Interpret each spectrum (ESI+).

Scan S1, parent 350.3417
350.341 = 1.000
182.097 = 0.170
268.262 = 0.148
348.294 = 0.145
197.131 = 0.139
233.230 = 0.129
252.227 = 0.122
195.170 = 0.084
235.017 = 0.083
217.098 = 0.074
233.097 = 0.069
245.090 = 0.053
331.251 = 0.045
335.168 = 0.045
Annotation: The ion is C23H44NO+. A better scan would help confirm this. Retention time: 9.0 min.

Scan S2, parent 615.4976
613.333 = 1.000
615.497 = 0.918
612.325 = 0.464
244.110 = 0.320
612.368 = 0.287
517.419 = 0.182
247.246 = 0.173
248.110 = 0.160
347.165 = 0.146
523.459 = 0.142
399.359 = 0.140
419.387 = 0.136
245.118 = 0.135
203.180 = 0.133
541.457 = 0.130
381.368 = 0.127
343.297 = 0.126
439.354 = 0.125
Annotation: Ion formula probably C39H67O5+. A better scan would help confirm this. Much of the strong signal is not assigned to this ion. Retention time: 9.2 min.

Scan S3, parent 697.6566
360.323 = 1.000 = C22H43NNaO+
361.329 = 0.211
362.331 = 0.056
338.341 = 0.047 = C22H44NO+
599.500 = 0.042
349.229 = 0.034
208.117 = 0.033
695.482 = 0.033
695.541 = 0.031
239.181 = 0.031
603.527 = 0.028
411.357 = 0.027
695.436 = 0.026
393.349 = 0.025
415.233 = 0.024
600.503 = 0.024
448.292 = 0.022
264.239 = 0.021
Annotation: The ion is C44H86N2NaO2+. A better scan would help confirm this. Confidence 0.97. Retention time: 9.1 min.

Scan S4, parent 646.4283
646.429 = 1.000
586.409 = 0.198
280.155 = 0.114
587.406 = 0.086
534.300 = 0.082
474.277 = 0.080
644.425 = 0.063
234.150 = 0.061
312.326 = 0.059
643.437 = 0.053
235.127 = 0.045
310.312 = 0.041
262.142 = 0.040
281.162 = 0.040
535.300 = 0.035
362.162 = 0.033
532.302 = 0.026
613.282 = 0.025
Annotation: Ion formula probably C35H61NNaO8+. A better scan would help confirm this. Retention time: 9.1 min.

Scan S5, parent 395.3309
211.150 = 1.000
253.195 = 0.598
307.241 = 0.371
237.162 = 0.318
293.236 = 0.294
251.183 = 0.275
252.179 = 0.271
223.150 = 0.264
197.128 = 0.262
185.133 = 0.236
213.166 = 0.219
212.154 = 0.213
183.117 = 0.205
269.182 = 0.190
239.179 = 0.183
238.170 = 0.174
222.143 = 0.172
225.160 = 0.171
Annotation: Ion formula probably C28H43O+. A better scan would help confirm this. Much of the strong signal is not assigned to this ion. Retention time: 8.9 min.

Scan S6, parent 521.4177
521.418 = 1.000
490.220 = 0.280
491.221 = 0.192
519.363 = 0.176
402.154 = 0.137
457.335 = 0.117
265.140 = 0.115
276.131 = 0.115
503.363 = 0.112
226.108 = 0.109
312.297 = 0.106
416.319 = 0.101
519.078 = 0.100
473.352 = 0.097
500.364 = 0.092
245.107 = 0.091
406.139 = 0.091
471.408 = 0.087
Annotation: Ion formula probably C30H58NaO5+. This ion alone may not settle the call. Retention time: 9.1 min.

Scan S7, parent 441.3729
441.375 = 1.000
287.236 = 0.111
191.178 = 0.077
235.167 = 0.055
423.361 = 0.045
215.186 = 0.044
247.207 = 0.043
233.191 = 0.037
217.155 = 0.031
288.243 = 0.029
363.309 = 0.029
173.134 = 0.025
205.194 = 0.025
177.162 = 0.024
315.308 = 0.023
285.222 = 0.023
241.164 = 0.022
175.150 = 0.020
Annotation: The ion is C30H49O2+. Retention time: 9.0 min.

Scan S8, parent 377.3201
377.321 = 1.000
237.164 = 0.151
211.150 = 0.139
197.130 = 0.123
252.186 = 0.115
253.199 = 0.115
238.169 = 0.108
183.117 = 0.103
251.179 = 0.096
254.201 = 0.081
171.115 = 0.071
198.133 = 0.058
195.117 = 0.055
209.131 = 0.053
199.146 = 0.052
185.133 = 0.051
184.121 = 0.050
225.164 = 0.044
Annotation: Ion formula probably C28H41+. A better scan would help confirm this. Retention time: 8.9 min.

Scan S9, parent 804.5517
621.487 = 1.000
184.074 = 0.646 = C5H15NO4P+
745.475 = 0.601
746.478 = 0.525 = C42H69NO8P+ loss of C4H10
599.499 = 0.396
622.499 = 0.378 = C44H64NO+
573.488 = 0.265 = C37H65O4+
600.504 = 0.236
802.543 = 0.196
801.526 = 0.165
747.492 = 0.141 = C43H72O8P+ loss of C3H7N
233.105 = 0.129 = C13H15NO3+•
574.487 = 0.129
531.297 = 0.125
273.228 = 0.121
323.188 = 0.120 = C21H25NO2+•
412.057 = 0.117
623.490 = 0.116
Annotation: Probably PC 38:7, C46H78NO8P, as [M+H]+. Confidence 0.88. Retention time: 9.0 min.

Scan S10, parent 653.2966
579.260 = 1.000 = C34H35N4O5+ loss of C3H6O2
580.263 = 0.380
653.297 = 0.376 = C37H41N4O7+ precursor
594.284 = 0.178
535.273 = 0.167 = C35H37NO4+•
621.271 = 0.147 = C36H37N4O6+ loss of CH4O
480.252 = 0.128 = C32H34NO3+
465.232 = 0.102
595.286 = 0.093
622.274 = 0.082
581.267 = 0.079
593.276 = 0.073 = C35H37N4O5+ loss of C2H4O2
536.276 = 0.062
651.406 = 0.057
503.245 = 0.054 = C32H31N4O2+
561.250 = 0.050 = C34H33N4O4+ loss of C3H8O3
562.257 = 0.030
481.254 = 0.027
Annotation: C37H41N4O7+; most likely C37H40N4O7 as [M+H]+. No structure assigned. Confidence 0.78. Retention time: 9.2 min.
Possible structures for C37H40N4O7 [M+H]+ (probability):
C=Cc1c2[nH]c(c1C)C=C1N=C(C(=C(O)C(=O)OC)C3=NC(=CC4=NC(=C2)C(C)=C4CC)C(C)=C3C(=O)OC)C(CCC(=O)OC)C1C: 0.13
not listed: 0.87

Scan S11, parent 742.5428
601.518 = 1.000 = C39H69O4+
602.524 = 0.561 = C39H70O4+•
290.249 = 0.500 = C19H32NO+
603.539 = 0.323
308.258 = 0.281 = C19H34NO2+
544.472 = 0.281 = C35H62NO3+
278.250 = 0.233
599.504 = 0.204 = C39H67O4+
291.248 = 0.196
562.489 = 0.192
306.278 = 0.162 = C20H36NO+
184.075 = 0.139 = C12H10NO+
740.354 = 0.130
575.497 = 0.124
740.385 = 0.112
532.472 = 0.105 = C34H62NO3+
272.259 = 0.105 = C16H34NO2+
724.375 = 0.105
Annotation: Ion formula probably C41H76NO10+. A better scan would help confirm this. Confidence 0.77. Retention time: 9.0 min.

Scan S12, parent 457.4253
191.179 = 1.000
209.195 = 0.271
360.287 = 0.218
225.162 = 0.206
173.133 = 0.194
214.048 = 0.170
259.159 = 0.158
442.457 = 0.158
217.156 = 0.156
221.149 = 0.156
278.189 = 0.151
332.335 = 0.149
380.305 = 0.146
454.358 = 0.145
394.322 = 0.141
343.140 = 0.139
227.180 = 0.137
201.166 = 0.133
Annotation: Ion formula probably C28H57O4+. Much of the strong signal is not assigned to this ion. Retention time: 9.0 min.

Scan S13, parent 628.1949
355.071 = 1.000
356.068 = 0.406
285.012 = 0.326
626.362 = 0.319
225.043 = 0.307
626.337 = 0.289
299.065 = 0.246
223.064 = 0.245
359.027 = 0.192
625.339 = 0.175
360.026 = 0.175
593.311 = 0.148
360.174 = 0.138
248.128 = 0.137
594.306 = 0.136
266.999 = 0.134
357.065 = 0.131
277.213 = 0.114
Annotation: Reads as siloxane background ion. A better scan would help confirm this. Confidence 0.93. Retention time: 9.1 min.

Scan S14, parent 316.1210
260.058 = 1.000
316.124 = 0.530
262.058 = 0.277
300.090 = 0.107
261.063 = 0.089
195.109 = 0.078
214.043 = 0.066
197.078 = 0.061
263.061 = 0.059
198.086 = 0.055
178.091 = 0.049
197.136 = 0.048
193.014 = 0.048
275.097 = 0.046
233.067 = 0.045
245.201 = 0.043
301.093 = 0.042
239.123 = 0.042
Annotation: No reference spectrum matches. Ranked ion formulas (unconfirmed): C14H22NO5S+ (score 0.16, explains 41%). Neutral losses: C4H8 to 260.058. Retention time: 9.0 min.

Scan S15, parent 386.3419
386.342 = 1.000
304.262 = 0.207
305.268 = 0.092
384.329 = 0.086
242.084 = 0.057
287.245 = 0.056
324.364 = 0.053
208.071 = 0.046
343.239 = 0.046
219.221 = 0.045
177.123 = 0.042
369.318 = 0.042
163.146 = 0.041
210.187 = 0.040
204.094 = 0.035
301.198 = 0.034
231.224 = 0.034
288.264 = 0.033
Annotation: Ion formula probably C26H44NO+. Retention time: 9.1 min.

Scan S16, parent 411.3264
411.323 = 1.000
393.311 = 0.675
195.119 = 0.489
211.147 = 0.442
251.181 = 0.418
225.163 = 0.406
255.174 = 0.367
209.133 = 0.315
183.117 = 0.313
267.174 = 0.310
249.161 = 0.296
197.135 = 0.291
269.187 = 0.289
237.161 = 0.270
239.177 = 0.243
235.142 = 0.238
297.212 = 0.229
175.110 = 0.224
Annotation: Ion formula probably C28H43O2+. Much of the strong signal is not assigned to this ion. Retention time: 8.9 min.

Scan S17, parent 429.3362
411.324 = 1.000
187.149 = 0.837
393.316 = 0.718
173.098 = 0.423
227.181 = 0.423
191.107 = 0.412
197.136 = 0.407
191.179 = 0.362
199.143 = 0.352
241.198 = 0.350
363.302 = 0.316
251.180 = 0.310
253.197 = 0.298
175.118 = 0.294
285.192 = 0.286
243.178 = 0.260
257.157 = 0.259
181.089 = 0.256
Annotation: The ion is C28H45O3+. Retention time: 8.9 min.

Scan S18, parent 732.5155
573.487 = 1.000 = C37H65O4+
574.490 = 0.312
575.499 = 0.136
317.246 = 0.116 = C21H33O2+
591.534 = 0.089 = C38H71O4+
335.258 = 0.087 = C21H35O3+
589.484 = 0.079 = C37H65O5+
261.222 = 0.063 = C18H29O+
313.276 = 0.063
590.490 = 0.055 = C33H69NO5P+
732.516 = 0.053 = C39H75NO9P+ precursor
175.148 = 0.037
671.462 = 0.036
304.263 = 0.034
729.396 = 0.030
243.217 = 0.030
492.368 = 0.029
550.478 = 0.029
Annotation: Ion formula probably C39H75NO9P+. Confidence 0.61. Retention time: 9.1 min.

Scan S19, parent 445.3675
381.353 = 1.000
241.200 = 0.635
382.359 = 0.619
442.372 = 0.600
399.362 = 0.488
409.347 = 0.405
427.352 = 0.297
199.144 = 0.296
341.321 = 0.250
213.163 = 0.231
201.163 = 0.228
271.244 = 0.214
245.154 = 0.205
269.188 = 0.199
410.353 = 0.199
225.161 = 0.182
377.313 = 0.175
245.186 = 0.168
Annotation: Ion formula probably C29H49O3+. Retention time: 9.0 min.

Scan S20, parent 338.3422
256.263 = 1.000 = C16H34NO+ loss of C6H10
257.265 = 0.171
338.341 = 0.102 = C22H44NO+ precursor
224.126 = 0.023
Annotation: Tentatively N-cyclohexylhexadecanamide, CCCCCCCCCCCCCCCC(=O)NC1CCCCC1 or a related isomer (C22H43NO, [M+H]+). A better scan would help confirm this. Confidence 0.67. Retention time: 9.0 min.
Possible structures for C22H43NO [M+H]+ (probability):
N-cyclohexylhexadecanamide, CCCCCCCCCCCCCCCC(=O)NC1CCCCC1: 0.67
not listed: 0.33

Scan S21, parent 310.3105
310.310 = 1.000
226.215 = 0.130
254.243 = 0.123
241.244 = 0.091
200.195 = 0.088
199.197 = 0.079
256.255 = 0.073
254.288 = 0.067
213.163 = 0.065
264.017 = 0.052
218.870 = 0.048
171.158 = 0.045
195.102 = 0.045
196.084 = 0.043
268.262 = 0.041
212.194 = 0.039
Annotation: Ion formula probably C20H40NO+. A better scan would help confirm this. Retention time: 9.0 min.

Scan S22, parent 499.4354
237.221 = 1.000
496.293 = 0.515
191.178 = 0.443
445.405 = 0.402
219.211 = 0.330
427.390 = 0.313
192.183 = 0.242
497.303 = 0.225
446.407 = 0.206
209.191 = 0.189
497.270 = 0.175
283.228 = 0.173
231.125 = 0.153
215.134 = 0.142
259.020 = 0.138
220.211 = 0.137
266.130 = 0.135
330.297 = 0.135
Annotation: Ion formula probably C30H59O5+. Retention time: 9.1 min.

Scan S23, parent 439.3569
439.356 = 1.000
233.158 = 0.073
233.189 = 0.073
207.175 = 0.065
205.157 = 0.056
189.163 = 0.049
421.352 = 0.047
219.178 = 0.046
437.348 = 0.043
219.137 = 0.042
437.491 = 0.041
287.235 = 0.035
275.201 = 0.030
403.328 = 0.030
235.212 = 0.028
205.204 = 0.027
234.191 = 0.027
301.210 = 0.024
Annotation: The ion is C30H47O2+. Retention time: 9.2 min.

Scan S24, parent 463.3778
381.351 = 1.000 = C28H45+ loss of CH6O4
399.365 = 0.399
409.346 = 0.362 = C29H45O+ loss of 3 H2O
427.357 = 0.324 = C29H47O2+ loss of 2 H2O
241.195 = 0.314 = C18H25+
391.337 = 0.207 = C29H43+ loss of H8O4
227.180 = 0.198 = C17H23+
233.226 = 0.186 = C17H29+
382.356 = 0.185
341.319 = 0.173 = C25H41+
410.350 = 0.142
213.164 = 0.131 = C16H21+
201.167 = 0.127
311.240 = 0.127
173.133 = 0.124 = C13H17+
187.147 = 0.122 = C14H19+
287.200 = 0.116
199.149 = 0.113
Annotation: C29H51O4+; most likely C29H50O4 as [M+H]+. No structure assigned. Confidence 0.73. Retention time: 9.0 min.

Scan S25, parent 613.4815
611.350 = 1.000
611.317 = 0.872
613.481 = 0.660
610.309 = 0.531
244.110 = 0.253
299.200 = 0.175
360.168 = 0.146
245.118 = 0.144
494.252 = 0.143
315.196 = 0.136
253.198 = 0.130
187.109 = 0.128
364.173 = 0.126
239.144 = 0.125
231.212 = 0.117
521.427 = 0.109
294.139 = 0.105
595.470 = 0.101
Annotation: Ion formula probably C39H65O5+. The call may need more than this one scan. Much of the strong signal is not assigned to this ion. Retention time: 8.9 min.

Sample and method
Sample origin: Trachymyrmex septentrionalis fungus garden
Instrument: maXis
Sample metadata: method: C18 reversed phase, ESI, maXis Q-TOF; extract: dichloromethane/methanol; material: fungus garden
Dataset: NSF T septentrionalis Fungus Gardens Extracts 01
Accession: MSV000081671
